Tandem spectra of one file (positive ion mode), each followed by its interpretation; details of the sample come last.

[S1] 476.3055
120.0804/0.27
129.1034/0.25
133.0855/0.79 <C6H13O3+>
134.0924/0.13
136.0767/0.15
137.0615/0.10 <C8H9O2+>
153.0252/0.09
154.1211/0.13
155.1225/0.09
157.1319/0.09
170.0582/0.09
171.1132/0.08
177.0538/0.17 <C10H9O3+>
177.1112/0.40 <C8H17O4+>
186.1173/0.09
187.1071/0.11
187.1444/0.13
191.1190/0.09
194.0806/0.09 <C10H12NO3+>
201.1224/0.10
207.1151/0.09
217.1373/0.10
221.0800/1.00 <C12H13O4+>
221.1355/0.15 <C17H17+>
222.0840/0.10
229.1524/0.10
235.1027/0.14
243.1083/0.08 <C8H19O8+>
244.0963/0.09
265.1589/0.11
270.1256/0.09
329.1162/0.10
362.1173/0.09
456.1957/0.08
459.2815/0.21 <C20H43O11+ loss of NH3>
474.1975/0.09
What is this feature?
Tentative composition C20H46NO11+. This scan alone may not settle the call. Estimated probability 0.71. Retention 3.6 min.

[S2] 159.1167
45.0686/0.07 <C3H9+>
83.0468/0.07
102.0502/0.07
103.0526/0.07
105.0676/0.14
115.0561/0.26 <C9H7+ loss of C3H8>
116.0629/0.09
117.0542/0.09
117.0743/0.08
118.0715/0.08
118.9413/0.17
119.0838/0.17
120.0930/0.12
127.0557/0.07
127.1535/0.07
128.0608/0.36
129.0690/1.00 <C10H9+ loss of C2H6>
130.0740/0.13
131.8766/0.08
132.9951/0.07
134.0538/0.08
135.0916/0.07
136.1171/0.09
141.0684/0.09
143.0844/0.14 <C11H11+ loss of CH4>
144.0934/0.27
145.0601/0.07
145.0986/0.07
146.0697/0.08
149.0250/0.07
155.0623/0.10
157.1031/0.08
159.1148/0.07
Identity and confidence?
Tentative composition C12H15+. Estimated probability 0.79. Retention 3.9 min.

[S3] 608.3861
120.0824/0.03
129.1002/0.03
131.0701/0.04 <C6H11O3+>
133.0859/1.00 <C6H13O3+ (piece *CCOCCOCCO)>
134.0896/0.08
136.0762/0.03
147.0740/0.04
167.0555/0.03
175.0961/0.09 <C8H15O4+>
177.1120/0.58 <C8H17O4+ (piece *CCOCCOCCOCCO)>
178.1140/0.05
186.1230/0.03
187.1083/0.04
212.0755/0.03
221.1389/0.13 <C10H21O5+ (piece *CCOCCOCCOCCOCCO)>
222.1431/0.04
223.1554/0.03
245.1150/0.04
256.0948/0.04
258.1060/0.04
259.1049/0.05 <C8H19O9+>
265.1628/0.08
285.1198/0.05 <C10H21O9+>
292.0955/0.04
309.1933/0.04 <C14H29O7+ (piece *CCOCCOCCOCCOCCOCCOCCO)>
311.2058/0.03
315.1591/0.03
331.1145/0.03
415.2480/0.04
459.2746/0.03
547.3283/0.06 <C24H51O13+ (piece *OCCOCCOCCOCCOCCOCCOCCOCCOCCOCCOCCOCCO)>
591.3558/0.24 <C26H55O14+ loss of NH3>
592.3603/0.07
605.2217/0.03
606.2814/0.05
608.3835/0.07 <precursor>
Annotation?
Likely HO-PEG13-OH, OCCOCCOCCOCCOCCOCCOCCOCCOCCOCCOCCOCCOCCO (C26H54O14, [M+NH4]+). Class: Organooxygen compounds. Estimated probability 0.72. Retention 4.1 min.
Structure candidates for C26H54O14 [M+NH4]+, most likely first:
HO-PEG13-OH, OCCOCCOCCOCCOCCOCCOCCOCCOCCOCCOCCOCCOCCO 0.72
none of these 0.28

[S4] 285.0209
92.0493/0.19 <C6H6N+ (piece *c1ccc(N)cc1)>
93.0516/0.02
108.0446/1.00 <C6H6NO+>
109.0483/0.09
130.0160/0.16 <C4H5ClN3+ (piece *Nc1ccc(Cl)nn1)>
132.0139/0.04
156.0113/0.93 <C6H6NO2S+ (piece *S(=O)(=O)c1ccc(N)cc1)>
157.0139/0.06
158.0069/0.05
What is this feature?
Likely Sulfachloropyridazine, Nc1ccc(S(=O)(=O)Nc2ccc(Cl)nn2)cc1 (C10H9ClN4O2S, [M+H]+). Class: Benzene and substituted derivatives. Estimated probability 0.90. Retention 3.6 min.
Structure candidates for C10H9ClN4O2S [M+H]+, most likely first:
Sulfachloropyridazine, Nc1ccc(S(=O)(=O)Nc2ccc(Cl)nn2)cc1 0.90
Sulfaclozine, Nc1ccc(S(=O)(=O)Nc2cncc(Cl)n2)cc1 0.04
none of these 0.06

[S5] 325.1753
120.0804/0.03
122.0598/0.05 <C7H8NO+>
126.0908/0.06 <C7H12NO+>
136.0757/0.54 <C8H10NO+>
137.0292/0.02
137.0785/0.05
164.0705/1.00 <C9H10NO2+>
165.0737/0.16
178.1223/0.03
182.0818/0.13 <C9H12NO3+>
183.0875/0.03
222.1108/0.05 <C12H16NO3+>
237.1199/0.02
250.1068/0.04 <C13H16NO4+ loss of C3H9NO>
261.0628/0.03
274.1070/0.02
Best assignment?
Tentative composition C16H25N2O5+. The call may need more than this one scan. Estimated probability 0.60. Retention 3.7 min.

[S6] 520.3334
102.0558/0.16
110.0696/0.17
116.0688/0.21
120.0792/0.29
130.0651/0.39
131.0698/0.21 <C6H11O3+>
132.1028/0.18
133.0859/1.00 <C6H13O3+>
136.0751/0.95
137.0824/0.17 <C5H13O4+>
143.1179/0.27
156.0751/0.16
159.0910/0.17
171.1114/0.42
177.1112/0.77 <C8H17O4+>
180.1021/0.17 <C10H14NO2+>
182.0815/0.23 <C9H12NO3+>
183.1109/0.17
187.1080/0.20
193.0976/0.84
194.0796/0.16
200.0735/0.16 <C12H10NO2+>
201.1225/0.19
217.0969/0.20
221.1397/0.19 <C10H21O5+>
222.0913/0.17 <C15H12NO+>
226.1214/0.17
228.1330/0.30
235.1084/0.55
268.0952/0.73
285.1221/0.28
371.2249/0.18 <C16H35O9+>
503.3047/0.30 <C22H47O12+ loss of NH3>
504.3058/0.25 <C21H46NO12+ loss of CH4>
517.2209/0.16
518.2131/0.17
Identity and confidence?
Tentative composition C22H50NO12+. Estimated probability 0.57. Retention 3.8 min.

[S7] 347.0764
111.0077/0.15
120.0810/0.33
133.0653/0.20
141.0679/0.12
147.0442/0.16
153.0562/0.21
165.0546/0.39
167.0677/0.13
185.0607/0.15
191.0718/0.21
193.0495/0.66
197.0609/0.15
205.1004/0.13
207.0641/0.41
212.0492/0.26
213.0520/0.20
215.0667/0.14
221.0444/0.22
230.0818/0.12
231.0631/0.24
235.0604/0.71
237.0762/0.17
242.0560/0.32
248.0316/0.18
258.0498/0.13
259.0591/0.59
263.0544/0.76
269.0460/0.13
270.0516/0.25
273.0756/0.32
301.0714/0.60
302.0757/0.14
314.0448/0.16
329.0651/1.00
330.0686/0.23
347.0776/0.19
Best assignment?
Losses from the precursor: H2O to 329.0651, CH2O2 to 301.0714, C2H2O3 to 273.0756. Candidate ion formulas, none certain: C15H16NaO8+, score 0.47; C11H16N4O7P+, score 0.09. Retention 4.1 min.

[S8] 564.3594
117.0919/0.04 <C6H13O2+>
120.0812/0.05
129.1026/0.04
131.0695/0.07 <C6H11O3+>
133.0858/1.00 <C6H13O3+ (piece *CCOCCOCCO)>
134.0893/0.08
136.0748/0.04
159.1003/0.03
159.1174/0.03
161.0588/0.04
175.0977/0.08 <C8H15O4+>
177.1119/0.70 <C8H17O4+ (piece *CCOCCOCCOCCO)>
178.1165/0.06
179.1325/0.03
180.1022/0.04
182.0798/0.03
186.1281/0.03
203.1384/0.07
214.1196/0.04
215.1359/0.03
219.1226/0.03
219.1452/0.05
221.1382/0.19 <C10H21O5+ (piece *CCOCCOCCOCCOCCO)>
227.0956/0.04
229.1183/0.04
235.1062/0.03
265.1637/0.07 <C12H25O6+ (piece *CCOCCOCCOCCOCCOCCO)>
279.1256/0.03
297.1598/0.03
309.1910/0.05 <C14H29O7+ (piece *CCOCCOCCOCCOCCOCCOCCO)>
389.1523/0.03
503.3068/0.06 <C22H47O12+ (piece *OCCOCCOCCOCCOCCOCCOCCOCCOCCOCCOCCO)>
547.3319/0.21 <C24H51O13+ loss of NH3>
548.3368/0.08
562.2496/0.04
564.3514/0.05
Which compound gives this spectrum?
Likely dodecaethylene glycol, OCCOCCOCCOCCOCCOCCOCCOCCOCCOCCOCCOCCO (C24H50O13, [M+NH4]+). Class: Organooxygen compounds. Estimated probability 0.79. Retention 3.9 min.
Structure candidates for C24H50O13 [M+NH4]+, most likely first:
dodecaethylene glycol, OCCOCCOCCOCCOCCOCCOCCOCCOCCOCCOCCOCCO 0.79
none of these 0.21

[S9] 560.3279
99.0447/0.08 <C5H7O2+>
111.0445/0.22 <C6H7O2+>
120.0815/0.09
125.0605/0.10 <C7H9O2+>
126.0906/0.18
129.0547/0.08 <C6H9O3+>
129.1028/0.13
133.0857/0.51 <C6H13O3+>
136.0742/0.20
151.0953/0.08 <C6H15O4+>
155.0702/0.44 <C8H11O3+>
164.0707/0.85 <C9H10NO2+>
165.0733/0.12
173.0827/0.15 <C8H13O4+>
175.0940/0.11
177.1107/0.18
182.0808/1.00 <C9H12NO3+>
183.0836/0.09
195.1223/0.14 <C8H19O5+>
199.0976/0.14 <C10H15O4+>
200.0990/0.11
201.1221/0.15
221.1367/0.08
229.1588/0.08 <C16H21O+>
235.1080/0.25
243.1259/0.12
244.1273/0.08
257.0893/0.07 <C8H17O9+>
261.1349/0.10 <C12H21O6+>
287.1488/0.07 <C14H23O6+>
305.1598/0.10 <C14H25O7+>
308.1430/0.08
325.1726/0.10
399.0699/0.09
543.3030/0.24 <C24H47O13+ loss of NH3>
544.3051/0.12
Annotation?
Tentative composition C24H50NO13+. This scan alone may not settle the call. Estimated probability 0.79. Retention 3.7 min.

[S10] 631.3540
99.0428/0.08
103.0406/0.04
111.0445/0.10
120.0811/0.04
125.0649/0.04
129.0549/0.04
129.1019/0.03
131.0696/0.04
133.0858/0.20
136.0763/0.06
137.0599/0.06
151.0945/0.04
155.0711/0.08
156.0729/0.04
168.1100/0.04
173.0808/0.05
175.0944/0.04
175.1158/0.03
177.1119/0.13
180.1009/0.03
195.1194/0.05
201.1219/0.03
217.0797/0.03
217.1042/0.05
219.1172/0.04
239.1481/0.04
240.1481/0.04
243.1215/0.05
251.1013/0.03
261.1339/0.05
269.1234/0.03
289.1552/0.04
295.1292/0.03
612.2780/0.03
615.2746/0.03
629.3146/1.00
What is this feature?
Tentative composition C28H55O15+. Some main peaks are unassigned, so the spectrum may be mixed. Retention 4.0 min.

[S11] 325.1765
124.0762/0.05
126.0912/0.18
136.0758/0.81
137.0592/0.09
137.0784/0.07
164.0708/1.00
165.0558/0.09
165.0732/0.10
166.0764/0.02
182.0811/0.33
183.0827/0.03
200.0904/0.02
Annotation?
Tentative composition C19H26NaO3+. This ion alone may not settle the call. Some main peaks are unassigned, so the spectrum may be mixed. Retention 3.8 min.

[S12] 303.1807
105.0700/0.05 <C8H9+>
107.0855/0.04 <C8H11+>
115.0752/0.10 <C6H11O2+>
119.0857/0.38 <C9H11+>
120.0887/0.02
121.0648/0.02
121.1013/0.10 <C9H13+>
133.1008/0.06 <C10H13+>
143.0848/0.02
144.0924/0.06
145.1003/0.03
157.1015/0.02
159.1170/1.00 <C12H15+>
160.1201/0.11
161.1323/0.20 <C12H17+>
163.1120/0.10 <C11H15O+>
175.1481/0.06 <C13H19+>
179.1072/0.03
185.1329/0.04 <C14H17+>
189.1261/0.04
203.1431/0.34 <C14H19O+>
204.1466/0.05
221.1535/0.07 <C14H21O2+ loss of CH6O4>
231.1381/0.02
Annotation?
Likely formula C15H26O6 ([M+H]+, ion C15H27O6+). Estimated probability 0.70. Retention 3.9 min.

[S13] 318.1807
107.0475/0.19
130.0664/0.21 <C9H8N+>
132.0807/0.32 <C9H10N+>
136.0784/0.11
141.0604/0.08
142.0650/0.13 <C10H8N+>
143.0949/0.09
144.0814/0.36 <C10H10N+>
147.0860/0.09
148.0935/0.10
153.1034/0.13 <C8H13N2O+>
155.1158/0.09
159.0907/1.00 <C10H11N2+>
160.0943/0.18
161.0713/0.10 <C9H9N2O+>
164.0729/0.08 <C9H10NO2+>
164.1062/0.11 <C10H14NO+>
165.0582/0.08
168.0977/0.12
170.0575/0.16 <C6H8N3O3+>
180.1017/0.18 <C10H14NO2+>
181.0942/0.12
193.1090/0.10
195.1100/0.12
199.0702/0.09
211.0841/0.16
218.0792/0.09
221.1640/0.10 <C13H21N2O+ loss of C4H3NO2>
226.1274/0.08
256.1281/0.10
257.0858/0.09
260.1281/0.11 <C15H18NO3+ loss of C2H6N2>
270.1134/0.09
272.1262/0.08 <C16H18NO3+ loss of CH6N2>
274.1287/0.09
302.0504/0.09
Best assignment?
Tentative composition C17H24N3O3+. Class: Carboxylic acids and derivatives. Estimated probability 0.56. Retention 4.0 min.
Structure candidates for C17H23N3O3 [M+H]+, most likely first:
tryptophylisoleucine, CCC(C)C(NC(=O)C(N)Cc1c[nH]c2ccccc12)C(=O)O 0.21
CC(C)CC(NC(=O)C(N)Cc1c[nH]c2ccccc12)C(=O)O 0.15
none of these 0.64

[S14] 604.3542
99.0435/0.05 <C5H7O2+>
111.0434/0.06 <C6H7O2+>
115.0758/0.21 <C6H11O2+>
119.0851/0.06 <C9H11+>
125.0596/0.04
129.0535/0.04
133.0860/0.27 <C6H13O3+>
137.0607/0.05 <C8H9O2+>
138.0916/0.03
155.0703/0.18 <C8H11O3+>
156.0742/0.05
159.1164/0.16 <C12H15+>
163.1107/0.06 <C11H15O+>
173.0803/0.05 <C8H13O4+>
175.0952/0.06 <C8H15O4+>
177.1131/0.12 <C8H17O4+>
195.1234/0.07 <C8H19O5+>
199.0959/0.05 <C10H15O4+>
203.1434/1.00 <C14H19O+>
204.1462/0.18
221.1530/0.50 <C14H21O2+>
222.1557/0.07
231.1368/0.06 <C15H19O2+>
239.1616/0.13
243.1254/0.05 <C12H19O5+>
249.1486/0.10 <C15H21O3+>
267.1590/0.11 <C15H23O4+>
285.1705/0.11 <C15H25O5+>
287.1475/0.07
302.1413/0.07 <C17H20NO4+>
303.1812/0.06 <C15H27O6+>
305.1614/0.04
331.1739/0.05
349.1858/0.04
587.3270/0.18 <C26H51O14+ loss of NH3>
588.3317/0.09 <C25H50NO14+ loss of CH4>
Best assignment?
Likely formula C26H50O14 ([M+NH4]+, ion C26H54NO14+). This scan alone may not settle the call. Estimated probability 0.71. Retention 3.9 min.

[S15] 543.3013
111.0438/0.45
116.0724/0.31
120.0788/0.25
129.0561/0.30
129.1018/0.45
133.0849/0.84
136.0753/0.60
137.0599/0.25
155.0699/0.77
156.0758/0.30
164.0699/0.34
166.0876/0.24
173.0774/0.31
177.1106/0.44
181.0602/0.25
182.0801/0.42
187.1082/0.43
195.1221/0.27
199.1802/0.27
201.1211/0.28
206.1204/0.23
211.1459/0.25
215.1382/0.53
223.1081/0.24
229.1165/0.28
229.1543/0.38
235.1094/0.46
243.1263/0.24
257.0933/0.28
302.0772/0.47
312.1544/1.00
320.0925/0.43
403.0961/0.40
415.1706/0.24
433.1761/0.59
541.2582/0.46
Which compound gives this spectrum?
By mass alone: 116.0724 C5H10NO2+. Retention 3.7 min.

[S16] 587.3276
99.0441/0.30 <C5H7O2+>
111.0438/0.39 <C6H7O2+>
113.0613/0.11 <C6H9O2+>
115.0759/0.09 <C6H11O2+>
116.0712/0.10
125.0592/0.22 <C7H9O2+>
129.0538/0.12 <C6H9O3+>
133.0857/1.00 <C6H13O3+>
134.0899/0.15
137.0591/0.23 <C8H9O2+>
151.0939/0.09
155.0700/0.54 <C8H11O3+>
157.0826/0.12
173.0798/0.18 <C8H13O4+>
175.0968/0.14 <C8H15O4+>
177.1132/0.36 <C8H17O4+>
180.0978/0.09
181.0501/0.12 <C9H9O4+>
189.1231/0.09
195.1235/0.14 <C8H19O5+>
197.1264/0.12
199.0974/0.18 <C10H15O4+>
201.1216/0.13
203.1434/0.25 <C14H19O+>
219.1190/0.10 <C17H15+>
221.1512/0.17
226.1159/0.09
229.1188/0.16
235.1032/0.13
239.1476/0.10 <C10H23O6+>
243.1251/0.17 <C12H19O5+>
261.1348/0.18 <C12H21O6+>
287.1456/0.22 <C21H19O+>
305.1595/0.19 <C14H25O7+>
331.1745/0.09
585.2872/0.63
Best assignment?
Tentative composition C26H51O14+. Estimated probability 0.65. Retention 3.9 min.
Structure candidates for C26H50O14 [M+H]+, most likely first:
OCCOCCOCCOCCOCCOC1COC2C(OCCOCCOCCOCCOCCO)COC12 (in silico) 0.08
O=C(CCCCC(=O)OCCOCCOCCOCCOCCO)OCCOCCOCCOCCOCCO (in silico) 0.05
none of these 0.87

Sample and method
Organisms in the study include: Homo sapiens, Rattus norvegicus
Mass spectrometer: maXis
Preparation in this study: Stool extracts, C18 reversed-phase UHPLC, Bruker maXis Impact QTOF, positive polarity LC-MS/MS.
Material: stool
Method: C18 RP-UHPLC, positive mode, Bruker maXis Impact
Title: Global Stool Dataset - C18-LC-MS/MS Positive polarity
